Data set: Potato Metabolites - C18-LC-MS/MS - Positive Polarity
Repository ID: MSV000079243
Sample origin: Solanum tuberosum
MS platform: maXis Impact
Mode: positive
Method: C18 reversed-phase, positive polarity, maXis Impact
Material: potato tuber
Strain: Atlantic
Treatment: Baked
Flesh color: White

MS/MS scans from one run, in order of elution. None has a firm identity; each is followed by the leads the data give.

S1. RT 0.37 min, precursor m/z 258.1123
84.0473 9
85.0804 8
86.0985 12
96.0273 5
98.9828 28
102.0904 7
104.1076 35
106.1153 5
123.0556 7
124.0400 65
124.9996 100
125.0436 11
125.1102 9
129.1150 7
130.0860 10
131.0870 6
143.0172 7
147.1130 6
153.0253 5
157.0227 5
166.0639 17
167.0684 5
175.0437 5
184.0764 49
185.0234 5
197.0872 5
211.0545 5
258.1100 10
Small ions: 124.0400 C6H6NO2+, 104.1076 C5H14NO+. Possible markers: 104.1076 (choline).

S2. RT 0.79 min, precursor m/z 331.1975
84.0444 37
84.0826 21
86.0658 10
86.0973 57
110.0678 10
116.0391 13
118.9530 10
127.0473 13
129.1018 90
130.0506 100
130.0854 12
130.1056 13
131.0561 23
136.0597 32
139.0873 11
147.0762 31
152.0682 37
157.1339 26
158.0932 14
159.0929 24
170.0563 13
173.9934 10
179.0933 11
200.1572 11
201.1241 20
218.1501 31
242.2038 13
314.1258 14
Best ion formula, uncertain: C14H27N4O5+. Estimated probability 0.74.
Fragment ions: 84.0444 = C4H6NO+; 86.0973 = C5H12N+; 130.0506 = C5H8NO3+; 130.0854 = C6H12NO2+; 136.0597 = C4H10NO4+; 139.0873 = C7H11N2O+; 147.0762 = C5H11N2O3+; 157.1339 = C8H17N2O+; 158.0932 = C6H12N3O2+; 170.0563 = C6H8N3O3+; 179.0933 = C8H11N4O+; 201.1241 = C9H17N2O3+; 218.1501 = C9H20N3O3+
Chance of each structure for C14H26N4O5 [M+H]+: Leu-Ala-Gln, CC(C)CC(N)C(=O)NC(C)C(=O)NC(CCC(N)=O)C(=O)O, p=15%; Ala-Ile-Gln, CCC(C)C(NC(=O)C(C)N)C(=O)NC(CCC(N)=O)C(=O)O, p=5%; Ala-Leu-Gln, CC(C)CC(NC(=O)C(C)N)C(=O)NC(CCC(N)=O)C(=O)O, p=5%; Ile-Ala-Gln, CCC(C)C(N)C(=O)NC(C)C(=O)NC(CCC(N)=O)C(=O)O, p=5%; not listed, p=70%

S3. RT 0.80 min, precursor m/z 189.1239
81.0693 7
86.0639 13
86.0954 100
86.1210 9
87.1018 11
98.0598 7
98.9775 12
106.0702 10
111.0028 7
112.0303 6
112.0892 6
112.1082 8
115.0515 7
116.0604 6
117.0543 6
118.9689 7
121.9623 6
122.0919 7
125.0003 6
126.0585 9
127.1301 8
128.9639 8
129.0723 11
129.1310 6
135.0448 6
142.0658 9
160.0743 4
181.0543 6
C8H17N2O3+; most likely C8H16N2O3 as [M+H]+. No structure assigned. Class: Carboxylic acids and derivatives. Estimated probability 0.86.
Fragment ions: 81.0693 = C6H9+; 86.0954 = C5H12N+; 98.0598 = C5H8NO+ loss of C3H9NO2; 117.0543 = C5H9O3+ loss of C3H8N2

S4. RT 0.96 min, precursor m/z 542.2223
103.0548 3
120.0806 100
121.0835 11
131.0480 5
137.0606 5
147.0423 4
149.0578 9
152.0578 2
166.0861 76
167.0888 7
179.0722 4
Best ion formula, uncertain: C25H36NO12+. Estimated probability 0.63.
Fragment ions: 131.0480 = C9H7O+; 137.0606 = C8H9O2+; 166.0861 = C9H12NO2+

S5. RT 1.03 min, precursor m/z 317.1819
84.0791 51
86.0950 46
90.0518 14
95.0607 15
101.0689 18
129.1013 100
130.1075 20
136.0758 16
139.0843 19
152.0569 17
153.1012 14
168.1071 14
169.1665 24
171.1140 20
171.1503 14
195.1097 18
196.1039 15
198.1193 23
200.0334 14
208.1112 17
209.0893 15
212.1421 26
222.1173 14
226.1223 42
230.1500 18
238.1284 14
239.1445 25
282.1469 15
Small ions: 171.1503 C9H19N2O+, 95.0607 C5H7N2+.

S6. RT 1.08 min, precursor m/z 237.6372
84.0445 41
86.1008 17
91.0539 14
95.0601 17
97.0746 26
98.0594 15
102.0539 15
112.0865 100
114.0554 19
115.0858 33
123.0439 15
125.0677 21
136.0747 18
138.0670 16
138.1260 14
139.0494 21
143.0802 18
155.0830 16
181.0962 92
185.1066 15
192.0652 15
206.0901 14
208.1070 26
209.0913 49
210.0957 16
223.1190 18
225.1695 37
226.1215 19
Unknown.

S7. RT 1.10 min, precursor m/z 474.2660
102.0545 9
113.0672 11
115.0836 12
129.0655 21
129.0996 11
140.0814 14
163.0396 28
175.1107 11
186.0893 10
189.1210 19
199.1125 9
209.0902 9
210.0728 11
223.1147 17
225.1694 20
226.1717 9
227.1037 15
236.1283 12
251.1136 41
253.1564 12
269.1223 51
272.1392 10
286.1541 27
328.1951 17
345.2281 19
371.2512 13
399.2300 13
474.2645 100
Small ions: 129.0655 C5H9N2O2+, 102.0545 C4H8NO2+.

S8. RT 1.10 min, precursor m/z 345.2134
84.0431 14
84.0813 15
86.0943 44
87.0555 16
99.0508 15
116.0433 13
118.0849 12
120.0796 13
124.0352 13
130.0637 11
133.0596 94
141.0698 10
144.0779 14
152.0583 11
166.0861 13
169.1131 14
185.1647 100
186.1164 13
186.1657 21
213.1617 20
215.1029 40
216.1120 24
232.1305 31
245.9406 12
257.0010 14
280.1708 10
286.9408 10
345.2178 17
Small ions: 141.0698 C11H9+, 118.0849 C5H12NO2+, 87.0555 C3H7N2O+, 84.0813 C5H10N+.

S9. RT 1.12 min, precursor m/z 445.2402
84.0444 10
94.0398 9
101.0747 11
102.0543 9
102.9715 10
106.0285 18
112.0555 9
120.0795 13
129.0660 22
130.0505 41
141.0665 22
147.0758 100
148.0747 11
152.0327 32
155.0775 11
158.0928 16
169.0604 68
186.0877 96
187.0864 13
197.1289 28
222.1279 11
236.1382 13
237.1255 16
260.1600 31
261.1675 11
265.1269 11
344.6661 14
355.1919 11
Small ions: 147.0758 C5H11N2O3+, 130.0505 C5H8NO3+, 102.0543 C4H8NO2+, 84.0444 C4H6NO+.

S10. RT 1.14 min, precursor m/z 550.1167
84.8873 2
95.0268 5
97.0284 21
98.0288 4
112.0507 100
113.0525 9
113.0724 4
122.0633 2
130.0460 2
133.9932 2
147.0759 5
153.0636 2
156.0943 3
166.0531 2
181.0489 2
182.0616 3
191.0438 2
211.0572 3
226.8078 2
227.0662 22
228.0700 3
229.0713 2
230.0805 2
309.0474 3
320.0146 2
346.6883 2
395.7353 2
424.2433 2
Tentatively Nc1ccn(C2OC(COP(=O)(O)OC3C(O)C(CO)OC3n3ccc(=O)[nH]c3=O)C(O)C2O)c(=O)n1 or a related isomer (C18H24N5O13P, [M+H]+). Class: Pyrimidine nucleotides. Estimated probability 0.52.
Fragment ions: 97.0284 = C5H5O2+; 112.0507 = C4H6N3O+; 147.0759 = C5H11N2O3+
Chance of each structure for C18H24N5O13P [M+H]+: Nc1ccn(C2OC(CO)C(OP(=O)(O)OCC3OC(n4ccc(=O)[nH]c4=O)C(O)C3O)C2O)c(=O)n1, p=30%; Nc1ccn(C2OC(COP(=O)(O)OC3C(CO)OC(n4ccc(=O)[nH]c4=O)C3O)C(O)C2O)c(=O)n1, p=29%; Nc1ccn(C2OC(COP(=O)(O)OC3C(O)C(CO)OC3n3ccc(=O)[nH]c3=O)C(O)C2O)c(=O)n1, p=5%; not listed, p=36%

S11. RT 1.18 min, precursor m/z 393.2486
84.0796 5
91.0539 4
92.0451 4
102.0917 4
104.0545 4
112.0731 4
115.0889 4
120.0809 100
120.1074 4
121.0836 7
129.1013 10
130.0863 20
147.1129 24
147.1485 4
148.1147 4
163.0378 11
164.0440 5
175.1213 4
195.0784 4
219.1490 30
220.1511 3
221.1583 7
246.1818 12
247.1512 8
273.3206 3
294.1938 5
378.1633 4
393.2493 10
Likely phenylalanylvalyllysine, CC(C)C(NC(=O)C(N)Cc1ccccc1)C(=O)NC(CCCCN)C(=O)O or a close isomer (C20H32N4O4, [M+H]+). Class: Polypeptides. Estimated probability 0.72.
Fragment ions: 84.0796 = C5H10N+; 130.0863 = C6H12NO2+; 147.1129 = C6H15N2O2+; 219.1490 = C13H19N2O+; 246.1818 = C11H24N3O3+; 393.2493 = C20H33N4O4+ precursor
Chance of each structure for C20H32N4O4 [M+H]+: phenylalanylvalyllysine, CC(C)C(NC(=O)C(N)Cc1ccccc1)C(=O)NC(CCCCN)C(=O)O, p=72%; not listed, p=28%

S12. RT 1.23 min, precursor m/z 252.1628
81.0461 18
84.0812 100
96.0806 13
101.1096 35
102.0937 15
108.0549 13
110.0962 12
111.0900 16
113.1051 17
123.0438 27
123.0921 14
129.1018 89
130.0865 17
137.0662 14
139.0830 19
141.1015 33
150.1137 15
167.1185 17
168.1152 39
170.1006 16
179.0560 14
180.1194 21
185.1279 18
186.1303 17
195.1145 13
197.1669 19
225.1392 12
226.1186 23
Unassigned.

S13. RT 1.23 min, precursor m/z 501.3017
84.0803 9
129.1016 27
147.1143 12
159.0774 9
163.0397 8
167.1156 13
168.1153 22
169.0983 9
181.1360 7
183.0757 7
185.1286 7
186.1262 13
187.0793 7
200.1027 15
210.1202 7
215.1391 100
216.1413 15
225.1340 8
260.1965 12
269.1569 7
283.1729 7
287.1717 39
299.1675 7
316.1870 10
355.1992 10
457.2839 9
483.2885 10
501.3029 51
C22H41N6O7+; most likely C22H40N6O7 as [M+H]+. No structure assigned. Estimated probability 0.75.
Fragment ions: 84.0803 = C5H10N+; 159.0774 = C6H11N2O3+; 163.0397 = C9H7O3+; 167.1156 = C7H13N5+•; 169.0983 = C8H13N2O2+; 183.0757 = C8H11N2O3+; 185.1286 = C9H17N2O2+; 186.1262 = C13H16N+; 200.1027 = C8H14N3O3+; 210.1202 = C5H16N5O4+; 215.1391 = C10H19N2O3+; 260.1965 = C12H26N3O3+; 269.1569 = C7H21N6O5+; 287.1717 = C12H23N4O4+; 299.1675 = C8H23N6O6+; 316.1870 = C14H26N3O5+; 483.2885 = C22H39N6O6+ loss of H2O; 501.3029 = C22H41N6O7+ precursor

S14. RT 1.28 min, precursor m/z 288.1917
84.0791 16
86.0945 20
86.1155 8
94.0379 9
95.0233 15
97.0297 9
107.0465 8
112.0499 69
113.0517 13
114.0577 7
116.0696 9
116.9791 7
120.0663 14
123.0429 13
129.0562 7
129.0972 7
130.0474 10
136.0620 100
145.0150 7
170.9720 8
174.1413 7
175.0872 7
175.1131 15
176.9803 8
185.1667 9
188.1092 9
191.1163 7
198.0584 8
Best ion formula, uncertain: C13H26N3O4+. This spectrum alone may not be enough to confirm it. Estimated probability 0.63.
Fragment ions: 95.0233 = C4H3N2O+; 112.0499 = C4H6N3O+; 116.0696 = C5H10NO2+; 136.0620 = C7H8N2O+•; 175.0872 = C10H11N2O+; 191.1163 = C11H15N2O+ loss of C2H11NO3

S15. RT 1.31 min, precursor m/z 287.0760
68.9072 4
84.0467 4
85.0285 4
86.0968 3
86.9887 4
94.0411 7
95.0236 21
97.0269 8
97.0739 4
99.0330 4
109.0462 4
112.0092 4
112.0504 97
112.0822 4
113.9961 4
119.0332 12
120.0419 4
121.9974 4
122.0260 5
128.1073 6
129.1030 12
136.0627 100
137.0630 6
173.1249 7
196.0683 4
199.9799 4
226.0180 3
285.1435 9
Small ions: 95.0236 C4H3N2O+.

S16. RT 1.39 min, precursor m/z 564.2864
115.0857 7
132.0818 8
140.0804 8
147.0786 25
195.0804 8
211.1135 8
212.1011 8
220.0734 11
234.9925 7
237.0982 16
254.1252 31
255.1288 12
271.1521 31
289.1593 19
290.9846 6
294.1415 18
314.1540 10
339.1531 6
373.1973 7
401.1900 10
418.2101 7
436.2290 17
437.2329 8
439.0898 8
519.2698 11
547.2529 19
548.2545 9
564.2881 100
Small ions: 132.0818 C9H10N+, 115.0857 C5H11N2O+.

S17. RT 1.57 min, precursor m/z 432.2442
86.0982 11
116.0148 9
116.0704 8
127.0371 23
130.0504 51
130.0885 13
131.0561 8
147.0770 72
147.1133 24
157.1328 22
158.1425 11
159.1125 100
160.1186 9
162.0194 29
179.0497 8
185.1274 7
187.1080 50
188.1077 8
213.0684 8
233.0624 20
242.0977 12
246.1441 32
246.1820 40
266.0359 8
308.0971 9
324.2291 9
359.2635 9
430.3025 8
Best ion formula, uncertain: C18H34N5O7+. This spectrum alone may not be enough to confirm it. Estimated probability 0.54.
Fragment ions: 116.0704 = C5H10NO2+; 127.0371 = C4H5N3O2+•; 130.0504 = C5H8NO3+; 147.0770 = C5H11N2O3+; 147.1133 = C6H15N2O2+; 157.1328 = C8H17N2O+; 159.1125 = C7H15N2O2+; 179.0497 = C13H7O+; 185.1274 = C9H17N2O2+; 187.1080 = C8H15N2O3+; 188.1077 = C12H14NO+; 233.0624 = C7H11N3O6+•; 242.0977 = C6H16N3O7+; 246.1441 = C10H20N3O4+; 246.1820 = C11H24N3O3+; 324.2291 = C17H30N3O3+

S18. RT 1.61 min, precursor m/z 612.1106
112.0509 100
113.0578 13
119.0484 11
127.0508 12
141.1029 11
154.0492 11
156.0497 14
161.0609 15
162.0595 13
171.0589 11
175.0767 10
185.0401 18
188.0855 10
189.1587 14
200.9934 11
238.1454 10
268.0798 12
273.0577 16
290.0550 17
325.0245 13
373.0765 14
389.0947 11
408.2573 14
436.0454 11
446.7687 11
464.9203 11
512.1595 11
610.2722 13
Best ion formula, uncertain: C19H28N5O14P2+. Estimated probability 0.56.
Fragment ions: 141.1029 = C7H13N2O+; 156.0497 = C3H10NO6+; 189.1587 = C9H21N2O2+

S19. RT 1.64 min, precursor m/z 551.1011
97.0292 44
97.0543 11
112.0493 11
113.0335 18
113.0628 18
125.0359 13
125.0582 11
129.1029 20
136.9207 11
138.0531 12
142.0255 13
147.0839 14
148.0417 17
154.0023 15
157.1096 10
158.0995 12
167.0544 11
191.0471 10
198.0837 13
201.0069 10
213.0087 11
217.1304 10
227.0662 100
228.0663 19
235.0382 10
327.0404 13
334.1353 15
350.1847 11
C18H24N4O14P+; most likely C18H23N4O14P as [M+H]+. No structure assigned. Estimated probability 0.74.
Fragment ions: 97.0292 = C5H5O2+; 112.0493 = C4H6N3O+; 113.0335 = C4H5N2O2+; 125.0359 = C3H10O3P+; 167.0544 = C5H11O6+; 201.0069 = C6H6N2O4P+; 217.1304 = C8H17N4O3+; 228.0663 = C13H10NO3+
Chance of each structure for C18H23N4O14P [M+H]+: Uridylyl-(3',5')-uridine, O=c1ccn(C2OC(COP(=O)(O)OC3C(CO)OC(n4ccc(=O)[nH]c4=O)C3O)C(O)C2O)c(=O)[nH]1, p=39%; O=c1ccn(C2OC(COP(=O)(O)OC3C(O)C(CO)OC3n3ccc(=O)[nH]c3=O)C(O)C2O)c(=O)[nH]1, p=13%; O=c1ccn(C2OC(COP(=O)(O)OCC3OC(n4ccc(=O)[nH]c4=O)C(O)C3O)C(O)C2O)c(=O)[nH]1, p=8%; O=c1ccn(C2OC(COP(=O)(O)C3(O)C(CO)OC(n4ccc(=O)[nH]c4=O)C3O)C(O)C2O)c(=O)[nH]1, p=5%; not listed, p=35%
